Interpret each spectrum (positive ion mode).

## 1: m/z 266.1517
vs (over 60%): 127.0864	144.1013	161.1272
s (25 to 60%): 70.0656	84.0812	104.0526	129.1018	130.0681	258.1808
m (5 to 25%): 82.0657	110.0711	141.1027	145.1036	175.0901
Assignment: Neutral losses: C3H9NO2 to 175.0901. Low-mass fragments fit 84.0812 C5H10N+, 82.0657 C5H8N+, 70.0656 C4H8N+. Formula candidates: C10H24N3O3S+, score 0.16. Observed at 51 s.

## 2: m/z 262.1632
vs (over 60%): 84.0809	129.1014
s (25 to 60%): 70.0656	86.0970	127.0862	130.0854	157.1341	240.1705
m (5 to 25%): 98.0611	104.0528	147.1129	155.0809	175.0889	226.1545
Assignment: Low-mass fragments fit 86.0970 C5H12N+, 84.0809 C5H10N+, 70.0656 C4H8N+. Observed at 59 s.

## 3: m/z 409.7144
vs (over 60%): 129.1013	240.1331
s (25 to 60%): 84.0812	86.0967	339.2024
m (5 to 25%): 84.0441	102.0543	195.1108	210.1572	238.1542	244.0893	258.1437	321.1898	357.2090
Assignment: Low-mass fragments fit 102.0543 C4H8NO2+, 86.0967 C5H12N+, 84.0812 C5H10N+. Observed at 89 s.

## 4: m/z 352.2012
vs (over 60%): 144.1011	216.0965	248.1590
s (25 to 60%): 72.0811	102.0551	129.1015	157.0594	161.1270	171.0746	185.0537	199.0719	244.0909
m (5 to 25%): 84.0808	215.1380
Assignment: Low-mass fragments fit 102.0551 C4H8NO2+, 84.0808 C5H10N+, 72.0811 C4H10N+. Observed at 95 s.

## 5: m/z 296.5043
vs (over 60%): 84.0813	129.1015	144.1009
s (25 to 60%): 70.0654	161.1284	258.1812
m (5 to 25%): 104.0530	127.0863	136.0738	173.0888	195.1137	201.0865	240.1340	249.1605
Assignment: Low-mass fragments fit 84.0813 C5H10N+, 70.0654 C4H8N+. Observed at 97 s.

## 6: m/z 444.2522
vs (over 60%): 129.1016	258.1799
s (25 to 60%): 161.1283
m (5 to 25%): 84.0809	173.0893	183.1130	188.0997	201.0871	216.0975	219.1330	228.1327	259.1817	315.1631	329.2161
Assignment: Low-mass fragments fit 84.0809 C5H10N+. Observed at 97 s.

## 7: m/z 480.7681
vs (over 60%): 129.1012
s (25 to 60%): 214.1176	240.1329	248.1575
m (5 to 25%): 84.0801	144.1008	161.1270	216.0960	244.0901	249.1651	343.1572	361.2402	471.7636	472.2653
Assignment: Low-mass fragments fit 84.0801 C5H10N+. Observed at 109 s.

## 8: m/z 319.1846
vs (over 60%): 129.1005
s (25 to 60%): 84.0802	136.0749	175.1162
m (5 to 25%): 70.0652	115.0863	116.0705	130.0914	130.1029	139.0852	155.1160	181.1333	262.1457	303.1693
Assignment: Low-mass fragments fit 116.0705 C5H10NO2+, 115.0863 C5H11N2O+, 84.0802 C5H10N+, 70.0652 C4H8N+. Observed at 127 s.

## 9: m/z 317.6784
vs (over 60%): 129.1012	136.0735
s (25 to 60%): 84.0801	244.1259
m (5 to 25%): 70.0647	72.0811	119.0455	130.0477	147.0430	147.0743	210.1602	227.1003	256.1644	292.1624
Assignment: Low-mass fragments fit 84.0801 C5H10N+, 72.0811 C4H10N+, 70.0647 C4H8N+. Observed at 130 s.

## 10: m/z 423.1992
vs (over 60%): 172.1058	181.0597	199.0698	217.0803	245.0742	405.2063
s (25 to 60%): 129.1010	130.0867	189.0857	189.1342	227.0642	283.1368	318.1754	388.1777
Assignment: Unassigned. Observed at 135 s.

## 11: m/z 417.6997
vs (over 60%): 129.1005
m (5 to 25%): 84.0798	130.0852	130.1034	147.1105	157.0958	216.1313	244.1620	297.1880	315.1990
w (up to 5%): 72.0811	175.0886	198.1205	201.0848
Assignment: Low-mass fragments fit 147.1105 C6H15N2O2+, 84.0798 C5H10N+. Observed at 137 s.

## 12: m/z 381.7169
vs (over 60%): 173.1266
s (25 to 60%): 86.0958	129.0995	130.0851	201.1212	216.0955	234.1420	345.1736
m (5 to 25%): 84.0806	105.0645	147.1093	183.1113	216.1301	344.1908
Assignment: Low-mass fragments fit 86.0958 C5H12N+, 84.0806 C5H10N+. Observed at 140 s.

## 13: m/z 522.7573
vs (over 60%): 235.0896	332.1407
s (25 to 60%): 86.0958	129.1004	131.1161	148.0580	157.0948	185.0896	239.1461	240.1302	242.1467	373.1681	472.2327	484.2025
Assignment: Low-mass fragments fit 86.0958 C5H12N+. Observed at 141 s.

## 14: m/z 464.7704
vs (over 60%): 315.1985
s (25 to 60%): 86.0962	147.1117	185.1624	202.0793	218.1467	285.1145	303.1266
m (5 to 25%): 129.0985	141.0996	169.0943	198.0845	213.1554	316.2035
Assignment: Low-mass fragments fit 86.0962 C5H12N+. Observed at 150 s.

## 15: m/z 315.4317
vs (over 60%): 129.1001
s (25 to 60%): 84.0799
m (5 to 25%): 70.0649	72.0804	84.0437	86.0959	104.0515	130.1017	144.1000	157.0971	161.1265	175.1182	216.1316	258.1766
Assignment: Low-mass fragments fit 86.0959 C5H12N+, 84.0799 C5H10N+, 72.0804 C4H10N+, 70.0649 C4H8N+. Observed at 156 s.

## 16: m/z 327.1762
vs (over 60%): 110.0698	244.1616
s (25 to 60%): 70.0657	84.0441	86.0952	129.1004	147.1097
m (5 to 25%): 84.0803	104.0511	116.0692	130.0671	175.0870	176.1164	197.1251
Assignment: Low-mass fragments fit 116.0692 C5H10NO2+, 86.0952 C5H12N+, 84.0803 C5H10N+, 70.0657 C4H8N+. Observed at 159 s.

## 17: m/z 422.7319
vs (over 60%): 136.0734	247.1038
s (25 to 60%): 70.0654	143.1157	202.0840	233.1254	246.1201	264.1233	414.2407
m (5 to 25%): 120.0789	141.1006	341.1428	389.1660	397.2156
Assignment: Low-mass fragments fit 70.0654 C4H8N+. Observed at 163 s.

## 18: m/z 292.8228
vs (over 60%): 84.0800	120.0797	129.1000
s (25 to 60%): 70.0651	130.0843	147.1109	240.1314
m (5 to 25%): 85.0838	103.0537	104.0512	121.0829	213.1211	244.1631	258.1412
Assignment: Low-mass fragments fit 84.0800 C5H10N+, 70.0651 C4H8N+. Observed at 163 s.

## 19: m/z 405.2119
vs (over 60%): 155.1152	203.1185
s (25 to 60%): 104.0520 [C4H10NS+]	129.1003	175.1048
m (5 to 25%): 72.0808 [C4H10N+]	110.0947 [C7H12N+]	118.0850 [C5H12NO2+]	136.0738	156.1203	158.0963 [C11H12N+]	189.0657 [C10H9N2O2+]	230.1365 [C11H20NO4+]	306.1485 [C12H24N3O4S+ (loss of C5H9NO)]
Assignment: Likely formula C17H32N4O5S ([M+H]+, ion C17H33N4O5S+). Class: Polypeptides. Observed at 167 s.
Possible structures for C17H32N4O5S [M+H]+ (probability): CSCCC(NC(=O)C(N)C(C)C)C(=O)NCC(=O)NC(C(=O)O)C(C)C (in silico) 17% | none of these 83%

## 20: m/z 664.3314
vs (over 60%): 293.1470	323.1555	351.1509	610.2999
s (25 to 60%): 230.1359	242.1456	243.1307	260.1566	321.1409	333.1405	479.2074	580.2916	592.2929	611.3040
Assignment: Neutral losses: 3 H2O to 610.2999. Observed at 169 s.

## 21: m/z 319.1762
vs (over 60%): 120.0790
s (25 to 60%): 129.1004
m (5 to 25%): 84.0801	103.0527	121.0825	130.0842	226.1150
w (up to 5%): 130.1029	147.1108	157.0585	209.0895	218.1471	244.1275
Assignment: Low-mass fragments fit 84.0801 C5H10N+. Formula candidates: C16H23N4O3+, score 0.10. Observed at 172 s.

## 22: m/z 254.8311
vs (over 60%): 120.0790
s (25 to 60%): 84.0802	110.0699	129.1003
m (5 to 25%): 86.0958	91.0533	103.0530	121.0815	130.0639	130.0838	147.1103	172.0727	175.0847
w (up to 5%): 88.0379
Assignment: Not annotated. Observed at 173 s.

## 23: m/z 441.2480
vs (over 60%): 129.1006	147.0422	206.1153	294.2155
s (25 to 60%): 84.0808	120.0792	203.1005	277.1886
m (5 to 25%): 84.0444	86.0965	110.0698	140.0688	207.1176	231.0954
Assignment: Low-mass fragments fit 86.0965 C5H12N+, 84.0808 C5H10N+. Observed at 182 s.

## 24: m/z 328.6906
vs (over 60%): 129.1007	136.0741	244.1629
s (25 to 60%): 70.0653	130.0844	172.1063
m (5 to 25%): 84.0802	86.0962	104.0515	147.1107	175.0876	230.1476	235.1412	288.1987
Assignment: Low-mass fragments fit 86.0962 C5H12N+, 84.0802 C5H10N+, 70.0653 C4H8N+. Observed at 185 s.

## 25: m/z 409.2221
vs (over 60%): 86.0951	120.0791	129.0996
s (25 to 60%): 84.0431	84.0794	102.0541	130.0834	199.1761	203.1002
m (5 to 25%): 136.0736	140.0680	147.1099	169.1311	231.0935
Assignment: Low-mass fragments fit 102.0541 C4H8NO2+, 86.0951 C5H12N+, 84.0794 C5H10N+. Observed at 190 s.

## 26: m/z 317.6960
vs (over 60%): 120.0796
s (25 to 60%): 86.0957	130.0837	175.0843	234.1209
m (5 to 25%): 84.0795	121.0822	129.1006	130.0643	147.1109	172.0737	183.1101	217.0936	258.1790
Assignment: Low-mass fragments fit 86.0957 C5H12N+, 84.0795 C5H10N+. Observed at 193 s.

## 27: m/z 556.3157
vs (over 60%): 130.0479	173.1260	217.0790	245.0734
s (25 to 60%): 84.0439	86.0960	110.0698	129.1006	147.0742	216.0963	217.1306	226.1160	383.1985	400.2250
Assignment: Low-mass fragments fit 147.0742 C5H11N2O3+, 86.0960 C5H12N+. Observed at 193 s.

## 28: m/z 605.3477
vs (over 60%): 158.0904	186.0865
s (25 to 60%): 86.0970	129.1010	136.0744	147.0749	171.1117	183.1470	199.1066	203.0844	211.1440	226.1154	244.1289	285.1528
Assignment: Low-mass fragments fit 86.0970 C5H12N+. Observed at 196 s.

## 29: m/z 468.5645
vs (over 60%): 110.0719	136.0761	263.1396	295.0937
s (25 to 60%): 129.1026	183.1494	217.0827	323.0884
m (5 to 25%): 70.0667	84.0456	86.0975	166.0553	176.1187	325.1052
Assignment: Low-mass fragments fit 86.0975 C5H12N+, 84.0456 C4H6NO+, 70.0667 C4H8N+. Observed at 200 s.

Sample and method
Organism: Mus musculus
Instrument: impact
Preparation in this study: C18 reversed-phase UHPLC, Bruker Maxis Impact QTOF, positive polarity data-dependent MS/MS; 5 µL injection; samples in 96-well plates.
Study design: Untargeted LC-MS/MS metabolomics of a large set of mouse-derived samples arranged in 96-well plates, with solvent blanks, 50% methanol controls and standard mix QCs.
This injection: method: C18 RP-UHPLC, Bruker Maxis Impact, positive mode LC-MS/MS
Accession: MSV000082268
